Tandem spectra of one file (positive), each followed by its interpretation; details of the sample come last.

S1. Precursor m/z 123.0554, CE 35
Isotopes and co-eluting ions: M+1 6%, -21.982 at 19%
80.050 7 C5H6N+ (HNCO lost)
81.070 1
82.053 1
95.061 1 C5H7N2+ (CO lost)
95.086 1
96.045 2 C5H6NO+ (HCN lost)
105.075 1
123.056 100 C6H7N2O+ precursor
Tentatively Nicotinamide, NC(=O)c1cccnc1 or a related isomer (C6H6N2O, [M+H]+). Likely class: Pyridines and derivatives. (p = 0.61). It comes off at 3.9 min.
Chance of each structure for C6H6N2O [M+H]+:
  Nicotinamide, NC(=O)c1cccnc1 0.44
  Isonicotinamide, NC(=O)c1ccncc1 0.05
  other 0.51

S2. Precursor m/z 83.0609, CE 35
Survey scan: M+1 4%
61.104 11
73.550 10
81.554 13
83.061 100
Ion formula probably C4H7N2+. Possibly formed in the source. It comes off at 3.9 min.

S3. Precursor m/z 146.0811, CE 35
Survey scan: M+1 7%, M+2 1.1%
86.097 51
100.076 86 C5H10NO+ (CH2O2 lost)
146.081 100 C6H12NO3+ precursor
Ion C6H12NO3+, likely [M+H]+ of C6H11NO3; structure open. (p = 0.72). It comes off at 3.8 min.
Chance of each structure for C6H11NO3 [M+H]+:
  O=C(O)C1CCC(O)CN1 0.23
  N-(2-Carboxymethyl)-morpholine, O=C(O)CN1CCOCC1 0.10
  6-amino-2-oxohexanoic acid, NCCCCC(=O)C(=O)O 0.05
  other 0.62
